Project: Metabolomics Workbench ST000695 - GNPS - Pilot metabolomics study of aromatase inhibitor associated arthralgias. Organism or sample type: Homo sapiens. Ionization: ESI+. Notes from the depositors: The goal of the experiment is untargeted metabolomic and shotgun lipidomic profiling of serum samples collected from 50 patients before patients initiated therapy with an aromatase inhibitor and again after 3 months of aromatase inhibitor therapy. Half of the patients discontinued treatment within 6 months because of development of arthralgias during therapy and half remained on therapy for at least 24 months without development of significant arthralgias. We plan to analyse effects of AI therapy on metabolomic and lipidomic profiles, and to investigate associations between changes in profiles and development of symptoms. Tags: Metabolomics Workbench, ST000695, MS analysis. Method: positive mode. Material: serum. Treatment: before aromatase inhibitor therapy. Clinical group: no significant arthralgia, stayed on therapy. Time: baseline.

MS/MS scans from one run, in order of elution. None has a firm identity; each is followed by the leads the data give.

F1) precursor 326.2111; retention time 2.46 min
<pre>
91.055: 4
103.056: 2
117.071: 3
119.087: 100 <C9H11+>
159.115: 5
209.174: 4
237.164: 17 <C18H21+ (loss of C3H7NO2)>
291.242: 3
309.223: 13
326.211: 43 <C21H28NO2+ (precursor)>
</pre>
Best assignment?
Tentative composition C21H28NO2+. (p = 0.77)

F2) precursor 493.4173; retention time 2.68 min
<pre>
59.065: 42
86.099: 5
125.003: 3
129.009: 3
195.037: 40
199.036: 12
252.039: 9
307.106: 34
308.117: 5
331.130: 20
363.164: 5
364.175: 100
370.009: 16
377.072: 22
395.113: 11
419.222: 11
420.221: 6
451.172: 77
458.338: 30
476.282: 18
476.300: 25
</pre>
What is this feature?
Composition C26H57N2O6+; not identified further. This ion alone may not settle the call.

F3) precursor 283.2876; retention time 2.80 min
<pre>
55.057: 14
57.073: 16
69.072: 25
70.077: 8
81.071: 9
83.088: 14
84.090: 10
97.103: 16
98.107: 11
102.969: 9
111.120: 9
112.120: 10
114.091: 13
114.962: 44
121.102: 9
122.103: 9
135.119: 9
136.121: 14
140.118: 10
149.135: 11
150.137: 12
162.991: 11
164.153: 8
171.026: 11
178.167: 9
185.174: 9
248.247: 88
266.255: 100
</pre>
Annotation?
By mass alone: 81.071 C6H9+.

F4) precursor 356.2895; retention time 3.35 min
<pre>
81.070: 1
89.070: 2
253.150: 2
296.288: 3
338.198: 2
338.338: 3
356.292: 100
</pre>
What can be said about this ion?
Composition C22H39NNaO+; not identified further. This ion alone may not settle the call.

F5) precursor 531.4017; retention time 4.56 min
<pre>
147.083: 2
149.096: 8 <C10H13O+>
153.090: 6
165.091: 29 <C10H13O2+>
235.105: 3
247.091: 1
253.104: 2
264.267: 2
265.106: 56 <C14H17O5+>
265.145: 1
427.015: 1
431.384: 19
513.394: 9 <C33H53O4+ (loss of H2O)>
531.404: 100 <C33H55O5+ (precursor)>
</pre>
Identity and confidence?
Tentatively vitamin e succinate, Cc1c(C)c2c(c(C)c1OC(=O)CCC(=O)O)CCC(C)(CCCC(C)CCCC(C)CCCC(C)C)O2 or a related isomer (C33H54O5, [M+H]+). Class: Prenol lipids. (p = 0.61).
Ranked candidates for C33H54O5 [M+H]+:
- vitamin e succinate, Cc1c(C)c2c(c(C)c1OC(=O)CCC(=O)O)CCC(C)(CCCC(C)CCCC(C)CCCC(C)C)O2, p=0.61
- Cc1c(C)c(OC(=O)CCC(=O)O)c(C)c2c1CCC(C)(CCCC(C)CCCC(C)CCCC(C)C)O2, p=0.14
- C=CC(O)OC(=O)Oc1c(C)c(C)c2c(c1C)CCC(C)(CCCC(C)CCCC(C)CCCC(C)C)O2, p=0.08
- COC(=O)CC(=O)Oc1c(C)c(C)c2c(c1C)CCC(C)(CCCC(C)CCCC(C)CCCC(C)C)O2, p=0.07
- none of these, p=0.10

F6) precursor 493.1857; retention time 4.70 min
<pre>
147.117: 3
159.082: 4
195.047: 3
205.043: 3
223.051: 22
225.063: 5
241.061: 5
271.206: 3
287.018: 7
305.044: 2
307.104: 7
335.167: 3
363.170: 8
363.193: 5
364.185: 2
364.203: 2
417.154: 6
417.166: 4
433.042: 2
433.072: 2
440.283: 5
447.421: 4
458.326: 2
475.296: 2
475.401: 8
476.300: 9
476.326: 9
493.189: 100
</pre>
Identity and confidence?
By mass alone: 147.117 C11H15+.

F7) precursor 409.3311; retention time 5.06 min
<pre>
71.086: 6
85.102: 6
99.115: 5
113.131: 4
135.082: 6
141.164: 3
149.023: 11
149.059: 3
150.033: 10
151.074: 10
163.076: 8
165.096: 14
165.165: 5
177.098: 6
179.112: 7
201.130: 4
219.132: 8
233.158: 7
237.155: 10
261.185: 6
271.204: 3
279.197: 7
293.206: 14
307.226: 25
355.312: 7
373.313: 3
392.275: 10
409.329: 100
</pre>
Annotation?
Precursor loses 2 H2O to 373.313. By mass alone: 165.165 C12H21+, 141.164 C10H21+, 85.102 C6H13+, 71.086 C5H11+.

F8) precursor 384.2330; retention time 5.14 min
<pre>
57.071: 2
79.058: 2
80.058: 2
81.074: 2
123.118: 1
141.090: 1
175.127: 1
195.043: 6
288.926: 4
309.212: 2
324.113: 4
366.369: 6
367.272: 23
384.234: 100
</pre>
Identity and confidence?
Composition C18H35NNaO6+; not identified further. This ion alone may not settle the call.
